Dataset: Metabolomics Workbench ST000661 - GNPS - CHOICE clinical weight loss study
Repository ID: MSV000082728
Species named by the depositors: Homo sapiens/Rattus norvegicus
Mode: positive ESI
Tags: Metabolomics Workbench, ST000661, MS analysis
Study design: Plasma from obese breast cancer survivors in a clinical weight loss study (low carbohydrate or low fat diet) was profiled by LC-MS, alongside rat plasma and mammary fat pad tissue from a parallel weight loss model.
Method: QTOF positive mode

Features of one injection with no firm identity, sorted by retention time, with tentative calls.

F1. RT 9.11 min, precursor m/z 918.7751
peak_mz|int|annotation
901.7527|532|C56H101O8+ (NH3 lost)
900.7643|2493|C56H102NO7+ (H2O lost)
883.7432|10000|C56H99O7+ (H2O + NH3 lost)
867.7441|8648|
865.7272|3138|C56H97O6+ (2 H2O + NH3 lost)
849.7326|601|
783.6500|940|
743.6147|677|
638.4828|405|
631.4927|1329|C39H67O6+
619.4932|1259|C38H67O6+
615.4991|1549|C39H67O5+
613.4832|6294|
603.4999|4635|C38H67O5+
601.4873|2562|
599.5025|684|C39H67O4+
597.4865|2018|
591.5346|1060|C38H71O4+
589.5209|9395|C38H69O4+
587.5030|1410|C38H67O4+
585.4915|677|C38H65O4+
575.5048|577|C37H67O4+
293.2122|412|C18H29O3+
277.2177|1214|C18H29O2+
261.2228|576|C18H29O+
Result: Ion formula probably C56H104NO8+. (p = 0.90)

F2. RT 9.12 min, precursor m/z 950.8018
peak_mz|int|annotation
950.8004|10000|precursor
915.7704|133|C57H103O8+ (H2O + NH3 lost)
899.7670|508|
897.7535|103|C57H101O7+ (2 H2O + NH3 lost)
881.7512|134|
862.6573|106|
775.6451|285|C48H87O7+
649.5078|109|C39H69O7+
633.5141|188|
631.4957|219|
617.5153|613|C39H69O5+
615.4962|1040|
605.5504|2288|C39H73O4+
603.5327|140|
534.4310|111|
533.4202|200|C33H57O5+
532.4145|105|
531.4041|194|
521.4233|105|
495.4060|342|C30H55O5+
493.3900|387|C30H53O5+
341.3071|115|C21H41O3+
277.2174|118|C18H29O2+
Result: Ion formula probably C57H108NO9+.

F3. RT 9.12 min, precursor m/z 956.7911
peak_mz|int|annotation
956.7902|10000|precursor
938.7798|1309|C59H104NO7+ (H2O lost)
921.7542|3347|C59H101O7+ (H2O + NH3 lost)
905.7585|4028|
903.7420|1572|C59H99O6+ (2 H2O + NH3 lost)
821.6618|735|
781.6319|213|C50H85O6+
665.5132|1126|
657.5133|195|C41H69O6+
649.5186|517|
641.5106|676|
639.4974|967|C41H67O5+
629.5492|193|C41H73O4+
629.4777|207|C39H65O6+
627.5343|1370|C41H71O4+
625.5193|550|C41H69O4+
623.5018|486|C41H67O4+
617.5125|202|C39H69O5+
615.4966|442|C39H67O5+
603.5303|352|
601.5190|1538|C39H69O4+
599.5056|251|C39H67O4+
589.4828|632|C37H65O5+
575.5020|750|C37H67O4+
573.4875|192|C37H65O4+
339.2911|253|C21H39O3+
313.2737|210|C19H37O3+
277.2168|222|C18H29O2+
Result: Ion formula probably C59H106NO8+. (p = 0.45)

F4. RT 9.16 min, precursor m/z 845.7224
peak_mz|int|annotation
845.7217|5327|precursor
827.7118|1605|C53H95O6+ (H2O lost)
617.5123|418|C39H69O5+
589.4828|10000|C37H65O5+
571.4714|418|C37H63O4+
561.4518|459|C35H61O5+
551.5034|6143|C35H67O4+
277.2178|1456|C18H29O2+
Result: Ion formula probably C53H97O7+.

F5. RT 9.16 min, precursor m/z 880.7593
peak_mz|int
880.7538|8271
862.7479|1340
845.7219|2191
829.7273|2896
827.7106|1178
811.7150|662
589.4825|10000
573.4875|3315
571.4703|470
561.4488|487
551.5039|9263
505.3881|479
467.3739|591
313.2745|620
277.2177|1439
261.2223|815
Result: Mass differences fit H2O to 862.7479, H2O + NH3 to 845.7219. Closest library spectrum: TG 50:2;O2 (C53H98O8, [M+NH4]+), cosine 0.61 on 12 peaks; too weak to name it.

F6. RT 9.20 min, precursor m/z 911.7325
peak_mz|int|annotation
911.7320|10000|precursor
908.8385|98|
894.7250|483|
893.7202|2330|C55H98NaO7+ (H2O lost)
823.6420|1790|C50H88NaO7+ (C5H12O lost)
822.6371|107|
771.6130|611|
742.6093|439|
741.5995|399|C45H82NaO6+
671.5214|106|C40H72NaO6+
658.5123|406|C39H71NaO6+•
655.4903|154|C39H68NaO6+
637.4814|99|C39H66NaO5+
629.4756|294|
599.5034|173|
461.3607|110|C27H50NaO4+
Result: Ion formula probably C55H100NaO8+.

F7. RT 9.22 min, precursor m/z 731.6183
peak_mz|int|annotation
731.6178|10000|precursor
713.6125|1329|C46H81O5+ (H2O lost)
671.4556|100|
629.5680|71|C45H73O+
503.5307|63|
503.4991|138|
502.5002|69|
475.3789|1537|C30H51O4+
457.3657|64|
419.3553|155|
401.3419|634|C27H45O2+
383.3317|135|C27H43O+
333.1740|117|
321.2757|64|
313.2738|468|C19H37O3+
265.2742|173|
264.2686|378|
Result: Ion formula probably C46H83O6+.

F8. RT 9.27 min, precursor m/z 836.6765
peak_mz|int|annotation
819.7043|3734|
801.6976|883|
619.5325|1146|C39H71O5+
601.5174|862|C39H69O4+
591.4975|5785|C37H67O5+
577.5184|1155|C37H69O4+
575.5006|432|
573.4869|794|C37H65O4+
565.4805|1005|
563.4661|10000|C35H63O5+
551.5023|2395|C35H67O4+
549.4869|2907|C35H65O4+
545.4548|924|C35H61O4+
537.4522|1598|C33H61O5+
535.4346|657|C33H59O5+
523.4720|4523|C33H63O4+
521.4555|2789|C33H61O4+
519.4396|570|C33H59O4+
279.2316|485|C18H31O2+
Result: Ion formula probably C53H90NO6+.

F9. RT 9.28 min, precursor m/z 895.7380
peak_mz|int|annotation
895.7374|10000|precursor
877.7231|419|C55H98NaO6+ (H2O lost)
860.7452|248|
844.7418|193|
639.4969|256|C39H68NaO5+
615.4986|3564|
613.4828|4294|
604.5015|261|
603.5288|209|
601.5190|2323|
599.5026|316|
590.4830|266|
589.4825|181|
566.5223|409|
565.5175|257|
277.2176|1230|C18H29O2+
Result: Ion formula probably C55H100NaO7+.

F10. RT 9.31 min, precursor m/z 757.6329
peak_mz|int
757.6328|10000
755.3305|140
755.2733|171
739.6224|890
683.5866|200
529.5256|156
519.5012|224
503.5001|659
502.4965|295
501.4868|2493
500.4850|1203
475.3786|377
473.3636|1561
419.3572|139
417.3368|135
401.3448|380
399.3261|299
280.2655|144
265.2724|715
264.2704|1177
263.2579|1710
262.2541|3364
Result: Ion formula probably C48H85O6+. This ion alone may not settle the call.

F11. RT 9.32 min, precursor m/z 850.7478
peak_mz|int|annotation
850.7489|10000|precursor
833.7212|1580|C52H97O7+ (NH3 lost)
832.7502|425|
605.5125|983|C38H69O5+
593.5149|248|C37H69O5+
591.4980|3916|C37H67O5+
579.4983|609|C36H67O5+
578.5208|1337|
577.4827|5366|C36H65O5+
576.5089|959|
575.5029|635|C37H67O4+
565.4844|284|C35H65O5+
563.5001|538|
563.4703|455|C35H63O5+
551.4771|1293|
550.4923|886|
549.4868|1066|C35H65O4+
537.4883|3074|C34H65O4+
535.4725|228|C34H63O4+
279.2327|379|C18H31O2+
Result: Ion formula probably C52H100NO7+.

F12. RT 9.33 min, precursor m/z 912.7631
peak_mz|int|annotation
912.7648|10000|precursor
895.7382|3003|C57H99O7+ (NH3 lost)
877.7266|1058|C57H97O6+ (H2O + NH3 lost)
639.4980|348|C41H67O5+
617.5134|334|C39H69O5+
615.4978|7007|C39H67O5+
613.4821|1799|C39H65O5+
601.5179|2069|C39H69O4+
599.5017|3516|C39H67O4+
597.4877|401|C39H65O4+
591.4991|406|C37H67O5+
Result: Ion formula probably C57H102NO7+.

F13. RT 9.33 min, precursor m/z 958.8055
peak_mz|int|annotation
958.8040|10000|precursor
940.7918|1151|
923.7695|3826|C59H103O7+ (H2O + NH3 lost)
907.7729|4575|
905.7570|1688|C59H101O6+ (2 H2O + NH3 lost)
823.6807|463|
783.6518|383|C50H87O6+
667.5298|254|
659.5259|409|C41H71O6+
643.5284|990|C41H71O5+
641.5131|1829|C41H69O5+
639.4996|327|
631.5671|401|C41H75O4+
631.4913|508|C39H67O6+
629.5501|2454|C41H73O4+
627.5356|544|C41H71O4+
625.5173|540|C41H69O4+
615.4973|608|C39H67O5+
613.4818|1368|C39H65O5+
605.5421|246|
604.5371|246|
603.5347|1759|C39H71O4+
601.5182|446|C39H69O4+
599.5007|282|
597.4867|405|C39H65O4+
577.5195|376|C37H69O4+
339.2899|249|C21H39O3+
277.2169|267|C18H29O2+
Result: Ion formula probably C59H108NO8+. (p = 0.72)

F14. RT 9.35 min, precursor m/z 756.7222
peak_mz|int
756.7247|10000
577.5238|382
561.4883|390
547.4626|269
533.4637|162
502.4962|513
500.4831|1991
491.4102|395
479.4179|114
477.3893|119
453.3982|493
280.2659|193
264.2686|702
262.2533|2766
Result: Candidate ion formulas, none certain: C50H94NO3+, score 0.56. Assuming C50H94NO3+: peaks explained: 500.4831 C34H62NO+, 264.2686 C18H34N+, 262.2533 C18H32N+.

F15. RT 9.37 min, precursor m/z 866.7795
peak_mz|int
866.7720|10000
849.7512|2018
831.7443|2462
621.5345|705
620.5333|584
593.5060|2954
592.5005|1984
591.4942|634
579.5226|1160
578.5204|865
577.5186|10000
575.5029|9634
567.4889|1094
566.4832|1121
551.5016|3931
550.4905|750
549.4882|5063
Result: Mass differences fit H2O + NH3 to 831.7443. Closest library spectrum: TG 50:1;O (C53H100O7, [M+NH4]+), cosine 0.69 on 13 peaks; too weak to name it.

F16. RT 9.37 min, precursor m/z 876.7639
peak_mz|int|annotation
876.7655|10000|precursor
859.7401|1533|C54H99O7+ (NH3 lost)
858.7606|722|C54H100NO6+ (H2O lost)
631.5275|333|
620.5322|332|
619.5234|314|
617.5123|2864|C39H69O5+
605.5173|348|C38H69O5+
604.5380|223|
603.4991|5088|C38H67O5+
602.5240|665|
601.5165|283|
591.4999|630|C37H67O5+
589.4857|767|C37H65O5+
579.4987|2590|C36H67O5+
578.5228|472|
577.4839|2216|C36H65O5+
576.5058|737|
575.5027|2744|C37H67O4+
563.5032|2188|C36H67O4+
561.4881|583|C36H65O4+
Result: Ion C54H102NO7+, likely [M+NH4]+ of C54H98O7; structure open. Class: Glycerolipids. (p = 0.95)

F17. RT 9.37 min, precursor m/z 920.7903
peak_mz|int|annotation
917.8057|418|
903.7924|1317|C56H105NO7+•
902.7808|1269|C56H104NO7+ (H2O lost)
885.7752|10000|C56H103NO6+•
869.7592|3611|
867.7499|1685|C56H99O6+ (2 H2O + NH3 lost)
851.7518|461|
640.5005|721|
638.4850|930|
637.4810|423|
629.5134|817|
615.4991|3997|
605.5416|2287|C38H71NO4+•
604.5393|2062|
603.5238|8486|
602.5222|5344|
601.5200|2224|C39H69O4+
599.5020|1102|
591.5343|7470|C38H71O4+
589.4846|835|C37H65O5+
587.5024|1041|C38H67O4+
277.2159|799|C18H29O2+
Result: Ion formula probably C56H106NO8+. A better scan would help confirm this. (p = 0.78)

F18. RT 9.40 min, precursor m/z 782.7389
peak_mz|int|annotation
782.7366|10000|precursor
780.2548|121|
551.5036|930|
523.4724|1924|
502.4968|1714|C34H64NO+
500.4818|558|C34H62NO+
280.2638|176|C18H34NO+
264.2694|2571|C18H34N+
262.2537|892|C18H32N+
184.0742|249|
Result: Ion C52H96NO3+, likely [M+H]+ of C52H95NO3; structure open. A better scan would help confirm this. (p = 0.70)

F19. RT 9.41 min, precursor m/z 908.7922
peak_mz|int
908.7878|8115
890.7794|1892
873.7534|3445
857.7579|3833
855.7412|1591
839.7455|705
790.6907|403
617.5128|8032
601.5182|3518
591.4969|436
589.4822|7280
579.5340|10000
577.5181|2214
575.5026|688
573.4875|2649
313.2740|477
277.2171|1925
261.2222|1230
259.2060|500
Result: Ion C55H106NO8+, likely [M+NH4]+ of C55H102O8; structure open.
